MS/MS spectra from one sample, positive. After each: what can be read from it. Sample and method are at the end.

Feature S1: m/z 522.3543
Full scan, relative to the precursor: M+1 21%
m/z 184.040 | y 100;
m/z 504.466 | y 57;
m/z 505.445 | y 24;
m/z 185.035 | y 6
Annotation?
Tentative composition C26H53NO7P+. Retention time: 5414 s. CE 35.

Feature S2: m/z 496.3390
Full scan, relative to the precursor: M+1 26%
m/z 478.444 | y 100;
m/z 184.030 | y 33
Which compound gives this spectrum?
Tentative composition C24H51NO7P+. This scan alone may not settle the call. Some main peaks are unassigned, so the spectrum may be mixed. Retention time: 5416 s. CE 35.

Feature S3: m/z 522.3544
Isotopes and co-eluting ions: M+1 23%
m/z 184.000 | y 100 | annotation C3H7NO6P+;
m/z 504.477 | y 58;
m/z 505.460 | y 28;
m/z 185.099 | y 9
Annotation?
Tentative composition C26H53NO7P+. This scan alone may not settle the call. (p = 0.70). Retention time: 5411 s. CE 35.

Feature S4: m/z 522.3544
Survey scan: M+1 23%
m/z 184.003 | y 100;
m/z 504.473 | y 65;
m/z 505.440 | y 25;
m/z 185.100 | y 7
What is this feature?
Tentative composition C26H53NO7P+. This scan alone may not settle the call. Retention time: 5416 s. CE 35.

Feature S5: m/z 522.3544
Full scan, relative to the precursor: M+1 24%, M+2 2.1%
m/z 184.038 | y 100 | annotation C4H11NO5P+;
m/z 504.458 | y 63;
m/z 505.463 | y 25;
m/z 185.032 | y 7
Which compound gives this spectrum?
Tentative composition C26H53NO7P+. Class: Glycerophospholipids. (p = 0.62). Retention time: 5413 s. CE 35.

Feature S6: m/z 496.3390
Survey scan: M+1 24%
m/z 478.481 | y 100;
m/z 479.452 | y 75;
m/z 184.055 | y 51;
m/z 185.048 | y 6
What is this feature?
Tentative composition C24H51NO7P+. This scan alone may not settle the call. Some main peaks are unassigned, so the spectrum may be mixed. Retention time: 5415 s. CE 35.

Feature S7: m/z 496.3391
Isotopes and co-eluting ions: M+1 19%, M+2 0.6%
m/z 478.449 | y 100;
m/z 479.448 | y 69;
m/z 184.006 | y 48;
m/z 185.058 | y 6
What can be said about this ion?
Tentative composition C24H51NO7P+. This scan alone may not settle the call. Some main peaks are unassigned, so the spectrum may be mixed. Retention time: 5413 s. CE 35.

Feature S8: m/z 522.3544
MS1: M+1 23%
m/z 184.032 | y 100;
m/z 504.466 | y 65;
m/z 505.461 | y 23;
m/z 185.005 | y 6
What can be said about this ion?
Tentative composition C26H53NO7P+. This scan alone may not settle the call. Retention time: 5408 s. CE 35.

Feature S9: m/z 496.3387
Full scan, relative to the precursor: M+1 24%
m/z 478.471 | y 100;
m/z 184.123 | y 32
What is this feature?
Tentative composition C24H51NO7P+. This scan alone may not settle the call. Some main peaks are unassigned, so the spectrum may be mixed. Retention time: 5425 s. CE 35.

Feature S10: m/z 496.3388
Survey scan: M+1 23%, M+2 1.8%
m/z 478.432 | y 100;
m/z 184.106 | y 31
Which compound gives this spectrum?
Tentative composition C24H51NO7P+. This scan alone may not settle the call. Some main peaks are unassigned, so the spectrum may be mixed. Retention time: 5421 s. CE 35.

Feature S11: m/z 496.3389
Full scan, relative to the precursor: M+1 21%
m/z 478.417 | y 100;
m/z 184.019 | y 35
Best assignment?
Tentative composition C24H51NO7P+. This scan alone may not settle the call. Some main peaks are unassigned, so the spectrum may be mixed. Retention time: 5417 s. CE 35.

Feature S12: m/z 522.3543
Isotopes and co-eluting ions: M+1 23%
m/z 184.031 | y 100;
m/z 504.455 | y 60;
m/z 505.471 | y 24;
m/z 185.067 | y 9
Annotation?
Tentative composition C26H53NO7P+. Class: Glycerophospholipids. (p = 0.76). Retention time: 5420 s. CE 35.

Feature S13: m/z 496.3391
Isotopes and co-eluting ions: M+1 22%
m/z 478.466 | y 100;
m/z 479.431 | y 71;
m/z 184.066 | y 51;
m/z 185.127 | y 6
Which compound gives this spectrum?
Tentative composition C24H51NO7P+. This scan alone may not settle the call. Some main peaks are unassigned, so the spectrum may be mixed. Retention time: 5411 s. CE 35.

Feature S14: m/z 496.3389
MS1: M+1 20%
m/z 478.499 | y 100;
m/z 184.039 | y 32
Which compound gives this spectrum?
Tentative composition C24H51NO7P+. This scan alone may not settle the call. Some main peaks are unassigned, so the spectrum may be mixed. Retention time: 5427 s. CE 35.

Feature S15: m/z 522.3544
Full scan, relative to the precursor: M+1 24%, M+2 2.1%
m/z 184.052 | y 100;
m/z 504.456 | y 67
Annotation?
Tentative composition C26H53NO7P+. Class: Glycerophospholipids. (p = 0.72). Retention time: 5412 s. CE 35.

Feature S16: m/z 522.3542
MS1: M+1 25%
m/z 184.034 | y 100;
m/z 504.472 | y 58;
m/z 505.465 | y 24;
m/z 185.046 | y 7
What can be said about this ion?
Tentative composition C26H53NO7P+. This scan alone may not settle the call. Some main peaks are unassigned, so the spectrum may be mixed. Retention time: 5428 s. CE 35.

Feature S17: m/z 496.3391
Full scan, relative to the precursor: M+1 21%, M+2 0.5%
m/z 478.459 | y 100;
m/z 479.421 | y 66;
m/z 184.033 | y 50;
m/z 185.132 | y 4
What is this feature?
Tentative composition C24H51NO7P+. This scan alone may not settle the call. Some main peaks are unassigned, so the spectrum may be mixed. Retention time: 5408 s. CE 35.

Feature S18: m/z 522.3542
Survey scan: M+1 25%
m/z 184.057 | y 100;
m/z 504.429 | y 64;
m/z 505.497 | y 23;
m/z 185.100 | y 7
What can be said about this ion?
Tentative composition C26H53NO7P+. This scan alone may not settle the call. Retention time: 5427 s. CE 35.

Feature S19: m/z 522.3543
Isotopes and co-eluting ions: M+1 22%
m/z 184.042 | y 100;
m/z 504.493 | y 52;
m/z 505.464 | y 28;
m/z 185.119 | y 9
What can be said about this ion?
Tentative composition C26H53NO7P+. This scan alone may not settle the call. Some main peaks are unassigned, so the spectrum may be mixed. Retention time: 5417 s. CE 35.

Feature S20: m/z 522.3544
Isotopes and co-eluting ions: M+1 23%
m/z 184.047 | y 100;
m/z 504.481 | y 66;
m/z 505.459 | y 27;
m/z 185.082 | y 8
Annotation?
Tentative composition C26H53NO7P+. This scan alone may not settle the call. Some main peaks are unassigned, so the spectrum may be mixed. Retention time: 5409 s. CE 35.

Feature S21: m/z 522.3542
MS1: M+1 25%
m/z 184.037 | y 100 | annotation C4H11NO5P+;
m/z 504.451 | y 63;
m/z 505.448 | y 21;
m/z 185.097 | y 6 | annotation C13H13O+
What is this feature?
Tentative composition C26H53NO7P+. This scan alone may not settle the call. (p = 0.88). Retention time: 5425 s. CE 35.

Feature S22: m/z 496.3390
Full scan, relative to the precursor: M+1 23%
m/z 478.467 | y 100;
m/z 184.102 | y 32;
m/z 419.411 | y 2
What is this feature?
Tentative composition C24H51NO7P+. This scan alone may not settle the call. Some main peaks are unassigned, so the spectrum may be mixed. Retention time: 5429 s. CE 35.

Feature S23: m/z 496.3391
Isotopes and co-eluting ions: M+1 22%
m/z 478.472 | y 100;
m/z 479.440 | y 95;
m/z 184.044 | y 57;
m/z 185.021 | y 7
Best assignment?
Tentative composition C24H51NO7P+. This scan alone may not settle the call. Some main peaks are unassigned, so the spectrum may be mixed. Retention time: 5410 s. CE 35.

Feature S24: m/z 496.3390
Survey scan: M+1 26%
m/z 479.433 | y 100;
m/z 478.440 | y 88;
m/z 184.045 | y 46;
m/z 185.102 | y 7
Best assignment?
Tentative composition C24H51NO7P+. This scan alone may not settle the call. Some main peaks are unassigned, so the spectrum may be mixed. Retention time: 5416 s. CE 35.

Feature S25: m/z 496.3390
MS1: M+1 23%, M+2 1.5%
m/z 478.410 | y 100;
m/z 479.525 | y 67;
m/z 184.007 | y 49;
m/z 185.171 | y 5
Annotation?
Tentative composition C24H51NO7P+. Some main peaks are unassigned, so the spectrum may be mixed. Retention time: 5407 s. CE 35.

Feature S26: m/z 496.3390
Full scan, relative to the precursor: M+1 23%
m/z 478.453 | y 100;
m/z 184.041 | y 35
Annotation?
Tentative composition C24H51NO7P+. This scan alone may not settle the call. Some main peaks are unassigned, so the spectrum may be mixed. Retention time: 5422 s. CE 35.

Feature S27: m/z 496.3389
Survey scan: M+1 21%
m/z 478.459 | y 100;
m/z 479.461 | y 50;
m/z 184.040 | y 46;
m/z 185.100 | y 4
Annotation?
Tentative composition C24H51NO7P+. This scan alone may not settle the call. Some main peaks are unassigned, so the spectrum may be mixed. Retention time: 5418 s. CE 35.

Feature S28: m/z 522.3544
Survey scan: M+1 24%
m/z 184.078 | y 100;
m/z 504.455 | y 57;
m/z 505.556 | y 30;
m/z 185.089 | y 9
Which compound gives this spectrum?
Tentative composition C26H53NO7P+. Some main peaks are unassigned, so the spectrum may be mixed. Retention time: 5419 s. CE 35.

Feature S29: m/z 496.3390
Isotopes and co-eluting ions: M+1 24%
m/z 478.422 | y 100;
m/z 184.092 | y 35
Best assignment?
Tentative composition C24H51NO7P+. This scan alone may not settle the call. Some main peaks are unassigned, so the spectrum may be mixed. Retention time: 5414 s. CE 35.

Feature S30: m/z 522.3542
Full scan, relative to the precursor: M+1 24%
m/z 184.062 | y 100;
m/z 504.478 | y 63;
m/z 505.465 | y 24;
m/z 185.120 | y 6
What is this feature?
Tentative composition C26H53NO7P+. This scan alone may not settle the call. Retention time: 5430 s. CE 35.

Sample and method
Listed for the study as a whole: Petroselinum crispum, blank sample
Mass spectrometer: LTQ-FT (Thermo Fisher Scientific)
Sample metadata: organism: Petroselinum crispum; cultivar: Paramount; tissue: root
Dataset: LC-MS analysis of parsley
